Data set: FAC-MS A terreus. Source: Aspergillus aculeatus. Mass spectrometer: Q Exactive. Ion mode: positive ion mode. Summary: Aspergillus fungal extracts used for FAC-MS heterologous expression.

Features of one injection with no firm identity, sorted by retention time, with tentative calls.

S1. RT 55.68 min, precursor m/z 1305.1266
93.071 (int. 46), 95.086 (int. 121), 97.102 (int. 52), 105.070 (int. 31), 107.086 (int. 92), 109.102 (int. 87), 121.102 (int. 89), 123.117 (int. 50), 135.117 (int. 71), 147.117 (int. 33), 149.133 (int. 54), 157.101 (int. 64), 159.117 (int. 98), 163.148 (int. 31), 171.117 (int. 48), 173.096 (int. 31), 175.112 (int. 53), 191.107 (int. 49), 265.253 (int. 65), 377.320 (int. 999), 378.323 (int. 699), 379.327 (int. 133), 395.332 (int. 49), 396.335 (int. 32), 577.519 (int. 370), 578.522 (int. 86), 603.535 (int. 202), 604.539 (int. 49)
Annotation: Small ions: 159.117 C12H15+, 157.101 C12H13+, 123.117 C9H15+, 121.102 C9H13+, 109.102 C8H13+, 107.086 C8H11+, 97.102 C7H13+, 95.086 C7H11+.

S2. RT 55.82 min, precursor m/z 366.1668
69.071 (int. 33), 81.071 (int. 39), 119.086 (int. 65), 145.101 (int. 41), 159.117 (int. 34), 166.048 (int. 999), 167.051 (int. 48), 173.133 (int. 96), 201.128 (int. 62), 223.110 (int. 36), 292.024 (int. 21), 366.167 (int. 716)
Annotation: Small ions: 119.086 C9H11+.

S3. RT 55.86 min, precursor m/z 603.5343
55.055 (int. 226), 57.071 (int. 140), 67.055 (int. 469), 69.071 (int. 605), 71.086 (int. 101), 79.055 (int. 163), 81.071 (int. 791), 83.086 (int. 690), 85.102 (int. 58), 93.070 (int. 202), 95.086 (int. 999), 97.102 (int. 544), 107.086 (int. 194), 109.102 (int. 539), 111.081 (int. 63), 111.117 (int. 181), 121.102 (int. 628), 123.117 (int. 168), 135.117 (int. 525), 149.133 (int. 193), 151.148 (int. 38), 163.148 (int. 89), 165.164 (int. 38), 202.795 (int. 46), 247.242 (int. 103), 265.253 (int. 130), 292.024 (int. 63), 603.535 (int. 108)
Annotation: Small ions: 163.148 C12H19+, 123.117 C9H15+, 121.102 C9H13+, 111.117 C8H15+, 111.081 C7H11O+, 109.102 C8H13+, 107.086 C8H11+, 97.102 C7H13+, 95.086 C7H11+, 93.070 C7H9+, 85.102 C6H13+, 83.086 C6H11+, 81.071 C6H9+, 79.055 C6H7+, 71.086 C5H11+, 69.071 C5H9+, 67.055 C5H7+, 57.071 C4H9+, 55.055 C4H7+.

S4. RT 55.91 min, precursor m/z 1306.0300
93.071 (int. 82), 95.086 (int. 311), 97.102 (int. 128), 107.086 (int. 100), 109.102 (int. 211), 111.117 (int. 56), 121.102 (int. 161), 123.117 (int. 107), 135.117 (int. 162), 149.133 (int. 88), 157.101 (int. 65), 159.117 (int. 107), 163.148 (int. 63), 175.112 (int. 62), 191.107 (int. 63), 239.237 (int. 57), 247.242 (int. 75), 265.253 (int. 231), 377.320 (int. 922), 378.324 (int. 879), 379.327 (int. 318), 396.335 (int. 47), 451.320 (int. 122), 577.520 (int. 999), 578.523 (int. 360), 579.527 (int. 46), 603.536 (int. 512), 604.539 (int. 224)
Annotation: Small ions: 163.148 C12H19+, 159.117 C12H15+, 157.101 C12H13+, 123.117 C9H15+, 121.102 C9H13+, 111.117 C8H15+, 109.102 C8H13+, 107.086 C8H11+, 97.102 C7H13+, 95.086 C7H11+, 93.071 C7H9+.

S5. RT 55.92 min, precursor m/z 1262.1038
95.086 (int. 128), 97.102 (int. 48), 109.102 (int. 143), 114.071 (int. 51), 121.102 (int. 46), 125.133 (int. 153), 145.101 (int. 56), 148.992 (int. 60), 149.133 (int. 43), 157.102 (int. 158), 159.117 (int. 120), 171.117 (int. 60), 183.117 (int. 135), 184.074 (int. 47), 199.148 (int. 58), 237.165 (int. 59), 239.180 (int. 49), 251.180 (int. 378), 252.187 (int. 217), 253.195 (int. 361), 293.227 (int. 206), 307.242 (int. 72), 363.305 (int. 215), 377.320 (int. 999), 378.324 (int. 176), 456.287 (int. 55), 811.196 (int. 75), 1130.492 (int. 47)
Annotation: Small ions: 171.117 C13H15+, 159.117 C12H15+, 157.102 C12H13+, 145.101 C11H13+, 125.133 C9H17+, 109.102 C8H13+, 95.086 C7H11+.

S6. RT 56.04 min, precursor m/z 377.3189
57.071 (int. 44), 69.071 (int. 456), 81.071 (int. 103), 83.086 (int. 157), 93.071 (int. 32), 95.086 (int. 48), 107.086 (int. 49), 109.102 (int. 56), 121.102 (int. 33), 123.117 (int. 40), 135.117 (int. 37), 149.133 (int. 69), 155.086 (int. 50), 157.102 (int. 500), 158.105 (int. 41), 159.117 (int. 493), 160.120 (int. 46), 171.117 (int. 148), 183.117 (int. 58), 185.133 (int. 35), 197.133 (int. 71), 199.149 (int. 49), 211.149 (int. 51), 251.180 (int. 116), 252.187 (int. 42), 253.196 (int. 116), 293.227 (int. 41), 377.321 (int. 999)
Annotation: Small ions: 171.117 C13H15+, 159.117 C12H15+, 157.102 C12H13+, 155.086 C12H11+, 123.117 C9H15+, 121.102 C9H13+, 109.102 C8H13+, 107.086 C8H11+, 95.086 C7H11+, 93.071 C7H9+, 83.086 C6H11+, 81.071 C6H9+, 69.071 C5H9+, 57.071 C4H9+.

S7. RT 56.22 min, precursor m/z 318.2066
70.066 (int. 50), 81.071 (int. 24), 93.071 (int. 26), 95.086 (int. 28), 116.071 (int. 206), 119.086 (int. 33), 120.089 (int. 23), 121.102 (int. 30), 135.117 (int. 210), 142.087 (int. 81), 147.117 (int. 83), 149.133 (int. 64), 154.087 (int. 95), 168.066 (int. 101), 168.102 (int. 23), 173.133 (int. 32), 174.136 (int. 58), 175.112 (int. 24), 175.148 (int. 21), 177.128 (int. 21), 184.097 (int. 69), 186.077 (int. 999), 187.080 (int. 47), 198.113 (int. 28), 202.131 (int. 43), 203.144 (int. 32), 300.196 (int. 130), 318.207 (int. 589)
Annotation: Small ions: 147.117 C11H15+, 142.087 C7H12NO2+, 116.071 C5H10NO2+.

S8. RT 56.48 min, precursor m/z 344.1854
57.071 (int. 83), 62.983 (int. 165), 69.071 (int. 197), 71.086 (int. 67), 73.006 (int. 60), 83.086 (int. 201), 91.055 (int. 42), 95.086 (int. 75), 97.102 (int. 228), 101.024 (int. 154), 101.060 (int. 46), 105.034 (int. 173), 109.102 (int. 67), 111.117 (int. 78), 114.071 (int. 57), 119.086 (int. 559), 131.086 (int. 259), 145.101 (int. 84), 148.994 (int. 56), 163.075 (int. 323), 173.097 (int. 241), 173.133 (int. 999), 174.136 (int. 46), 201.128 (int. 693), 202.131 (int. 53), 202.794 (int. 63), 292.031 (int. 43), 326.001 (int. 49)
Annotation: Small ions: 145.101 C11H13+, 131.086 C10H11+, 119.086 C9H11+, 111.117 C8H15+, 109.102 C8H13+, 101.024 C4H5O3+, 97.102 C7H13+, 95.086 C7H11+, 83.086 C6H11+, 71.086 C5H11+, 69.071 C5H9+, 57.071 C4H9+.

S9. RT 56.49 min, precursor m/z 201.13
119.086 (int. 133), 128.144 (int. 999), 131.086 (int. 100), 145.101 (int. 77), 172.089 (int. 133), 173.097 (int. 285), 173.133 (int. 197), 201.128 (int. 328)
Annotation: Small ions: 128.144 C8H18N+.

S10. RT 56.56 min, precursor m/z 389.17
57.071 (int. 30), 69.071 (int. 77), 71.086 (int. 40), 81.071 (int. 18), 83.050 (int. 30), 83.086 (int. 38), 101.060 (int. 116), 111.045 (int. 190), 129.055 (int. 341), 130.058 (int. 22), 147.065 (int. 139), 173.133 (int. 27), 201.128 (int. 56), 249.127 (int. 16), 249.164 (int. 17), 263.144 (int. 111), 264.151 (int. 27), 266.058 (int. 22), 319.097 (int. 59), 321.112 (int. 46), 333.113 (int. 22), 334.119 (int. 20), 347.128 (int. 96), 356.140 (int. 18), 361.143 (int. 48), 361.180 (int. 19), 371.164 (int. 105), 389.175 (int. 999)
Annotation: Small ions: 129.055 C6H9O3+, 111.045 C6H7O2+, 101.060 C5H9O2+, 83.086 C6H11+, 83.050 C5H7O+, 81.071 C6H9+, 71.086 C5H11+, 69.071 C5H9+, 57.071 C4H9+.

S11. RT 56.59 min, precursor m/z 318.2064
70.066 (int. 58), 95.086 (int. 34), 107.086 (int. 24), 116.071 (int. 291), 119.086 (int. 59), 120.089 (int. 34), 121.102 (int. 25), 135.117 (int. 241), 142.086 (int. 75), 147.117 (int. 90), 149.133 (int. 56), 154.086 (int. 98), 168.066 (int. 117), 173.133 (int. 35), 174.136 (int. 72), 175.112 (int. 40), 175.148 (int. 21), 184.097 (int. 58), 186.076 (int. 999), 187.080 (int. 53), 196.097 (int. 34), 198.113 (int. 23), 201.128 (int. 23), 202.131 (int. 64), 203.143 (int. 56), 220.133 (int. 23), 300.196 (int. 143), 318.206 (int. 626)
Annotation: Small ions: 147.117 C11H15+, 119.086 C9H11+, 116.071 C5H10NO2+, 70.066 C4H8N+.

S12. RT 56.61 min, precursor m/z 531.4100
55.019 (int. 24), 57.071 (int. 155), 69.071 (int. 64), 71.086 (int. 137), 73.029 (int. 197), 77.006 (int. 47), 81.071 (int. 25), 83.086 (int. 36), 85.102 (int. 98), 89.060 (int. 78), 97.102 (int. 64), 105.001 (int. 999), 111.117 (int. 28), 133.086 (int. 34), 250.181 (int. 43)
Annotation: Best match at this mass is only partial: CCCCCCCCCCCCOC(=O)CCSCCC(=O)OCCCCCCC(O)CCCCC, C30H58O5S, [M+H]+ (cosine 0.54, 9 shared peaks). Small ions: 97.102 C7H13+, 89.060 C4H9O2+, 85.102 C6H13+, 73.029 C3H5O2+, 71.086 C5H11+, 69.071 C5H9+, 57.071 C4H9+.

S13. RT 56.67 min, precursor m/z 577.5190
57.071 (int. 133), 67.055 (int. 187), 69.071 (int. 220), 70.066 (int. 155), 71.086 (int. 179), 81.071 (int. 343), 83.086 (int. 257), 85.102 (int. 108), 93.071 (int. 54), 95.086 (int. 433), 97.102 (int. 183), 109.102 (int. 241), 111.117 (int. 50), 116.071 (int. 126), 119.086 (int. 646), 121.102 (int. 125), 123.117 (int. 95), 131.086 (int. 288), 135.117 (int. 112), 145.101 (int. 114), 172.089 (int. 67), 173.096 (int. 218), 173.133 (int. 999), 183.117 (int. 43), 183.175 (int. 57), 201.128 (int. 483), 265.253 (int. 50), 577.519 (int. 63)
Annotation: Small ions: 145.101 C11H13+, 131.086 C10H11+, 123.117 C9H15+, 121.102 C9H13+, 119.086 C9H11+, 116.071 C5H10NO2+, 109.102 C8H13+, 97.102 C7H13+, 95.086 C7H11+, 93.071 C7H9+, 85.102 C6H13+, 83.086 C6H11+, 81.071 C6H9+, 71.086 C5H11+, 70.066 C4H8N+, 69.071 C5H9+, 67.055 C5H7+, 57.071 C4H9+.

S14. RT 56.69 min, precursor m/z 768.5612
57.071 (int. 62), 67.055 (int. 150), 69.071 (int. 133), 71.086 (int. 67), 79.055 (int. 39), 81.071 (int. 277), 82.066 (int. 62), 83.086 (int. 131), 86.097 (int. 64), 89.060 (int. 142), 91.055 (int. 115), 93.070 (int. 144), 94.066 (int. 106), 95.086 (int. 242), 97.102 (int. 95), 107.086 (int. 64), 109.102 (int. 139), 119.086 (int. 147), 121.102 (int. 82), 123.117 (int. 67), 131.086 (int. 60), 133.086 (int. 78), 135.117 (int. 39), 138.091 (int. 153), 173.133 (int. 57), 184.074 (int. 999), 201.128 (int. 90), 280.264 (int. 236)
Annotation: Small ions: 131.086 C10H11+, 123.117 C9H15+, 121.102 C9H13+, 119.086 C9H11+, 109.102 C8H13+, 107.086 C8H11+, 97.102 C7H13+, 95.086 C7H11+, 94.066 C6H8N+, 93.070 C7H9+, 91.055 C7H7+, 89.060 C4H9O2+, 86.097 C5H12N+, 83.086 C6H11+, 82.066 C5H8N+, 81.071 C6H9+, 71.086 C5H11+, 69.071 C5H9+, 67.055 C5H7+, 57.071 C4H9+.

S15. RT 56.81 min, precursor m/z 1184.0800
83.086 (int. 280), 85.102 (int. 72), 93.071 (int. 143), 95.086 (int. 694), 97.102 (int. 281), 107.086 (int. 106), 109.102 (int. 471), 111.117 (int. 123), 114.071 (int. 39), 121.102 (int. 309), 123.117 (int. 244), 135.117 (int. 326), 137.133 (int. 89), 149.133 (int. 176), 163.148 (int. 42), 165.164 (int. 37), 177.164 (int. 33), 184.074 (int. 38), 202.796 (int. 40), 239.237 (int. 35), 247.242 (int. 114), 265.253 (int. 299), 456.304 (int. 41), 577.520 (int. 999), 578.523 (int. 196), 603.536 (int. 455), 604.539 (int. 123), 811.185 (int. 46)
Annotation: Small ions: 137.133 C10H17+, 123.117 C9H15+, 121.102 C9H13+, 111.117 C8H15+, 109.102 C8H13+, 107.086 C8H11+, 97.102 C7H13+, 95.086 C7H11+, 93.071 C7H9+, 85.102 C6H13+, 83.086 C6H11+.

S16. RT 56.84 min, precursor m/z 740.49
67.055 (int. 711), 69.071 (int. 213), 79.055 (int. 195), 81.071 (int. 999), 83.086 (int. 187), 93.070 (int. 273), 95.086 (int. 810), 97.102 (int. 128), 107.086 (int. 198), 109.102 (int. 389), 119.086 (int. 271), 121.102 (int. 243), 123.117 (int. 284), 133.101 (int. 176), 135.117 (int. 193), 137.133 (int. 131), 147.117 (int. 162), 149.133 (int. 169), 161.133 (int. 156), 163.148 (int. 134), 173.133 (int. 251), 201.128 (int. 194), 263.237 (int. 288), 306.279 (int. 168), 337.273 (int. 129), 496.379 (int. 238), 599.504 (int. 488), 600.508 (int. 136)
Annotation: Small ions: 163.148 C12H19+, 161.133 C12H17+, 147.117 C11H15+, 137.133 C10H17+, 133.101 C10H13+, 123.117 C9H15+, 121.102 C9H13+, 119.086 C9H11+, 109.102 C8H13+, 107.086 C8H11+, 97.102 C7H13+, 95.086 C7H11+, 93.070 C7H9+, 83.086 C6H11+, 81.071 C6H9+, 79.055 C6H7+, 69.071 C5H9+, 67.055 C5H7+.

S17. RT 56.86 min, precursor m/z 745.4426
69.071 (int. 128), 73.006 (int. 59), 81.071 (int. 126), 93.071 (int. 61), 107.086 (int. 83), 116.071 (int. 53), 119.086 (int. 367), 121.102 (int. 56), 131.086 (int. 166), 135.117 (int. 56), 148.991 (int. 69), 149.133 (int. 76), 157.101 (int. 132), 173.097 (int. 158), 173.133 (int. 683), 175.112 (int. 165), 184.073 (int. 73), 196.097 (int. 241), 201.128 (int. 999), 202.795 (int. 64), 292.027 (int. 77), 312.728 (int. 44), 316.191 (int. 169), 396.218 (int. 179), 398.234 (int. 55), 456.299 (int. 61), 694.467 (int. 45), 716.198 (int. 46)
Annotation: Small ions: 157.101 C12H13+, 131.086 C10H11+, 121.102 C9H13+, 119.086 C9H11+, 116.071 C5H10NO2+, 107.086 C8H11+, 93.071 C7H9+, 81.071 C6H9+, 69.071 C5H9+.

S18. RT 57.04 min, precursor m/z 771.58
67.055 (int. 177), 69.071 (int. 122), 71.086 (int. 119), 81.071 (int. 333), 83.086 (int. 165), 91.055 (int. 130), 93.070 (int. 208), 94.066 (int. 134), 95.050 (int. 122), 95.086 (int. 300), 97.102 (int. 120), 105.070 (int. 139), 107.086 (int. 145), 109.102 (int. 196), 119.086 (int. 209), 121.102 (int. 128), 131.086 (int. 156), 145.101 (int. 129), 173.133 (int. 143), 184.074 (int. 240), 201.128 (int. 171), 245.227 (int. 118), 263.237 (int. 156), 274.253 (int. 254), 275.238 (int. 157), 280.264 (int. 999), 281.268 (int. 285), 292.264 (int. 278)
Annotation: A weak lead: HexCer 37:3;O4, C43H79NO10, [M+H]+. The selected precursor is its M+1 isotope peak. Confidence 0.63.

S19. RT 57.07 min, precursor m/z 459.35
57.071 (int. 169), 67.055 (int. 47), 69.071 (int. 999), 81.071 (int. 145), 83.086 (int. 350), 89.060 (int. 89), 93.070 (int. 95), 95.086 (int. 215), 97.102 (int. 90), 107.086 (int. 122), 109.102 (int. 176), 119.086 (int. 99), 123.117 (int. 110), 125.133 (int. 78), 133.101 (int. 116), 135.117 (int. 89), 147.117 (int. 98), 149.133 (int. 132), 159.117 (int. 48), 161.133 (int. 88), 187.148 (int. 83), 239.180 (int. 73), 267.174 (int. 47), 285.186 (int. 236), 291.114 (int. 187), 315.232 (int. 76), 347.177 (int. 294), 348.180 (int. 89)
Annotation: Small ions: 161.133 C12H17+, 147.117 C11H15+, 133.101 C10H13+, 125.133 C9H17+, 123.117 C9H15+, 119.086 C9H11+, 109.102 C8H13+, 107.086 C8H11+, 97.102 C7H13+, 95.086 C7H11+, 93.070 C7H9+, 89.060 C4H9O2+, 83.086 C6H11+, 81.071 C6H9+, 69.071 C5H9+, 57.071 C4H9+.
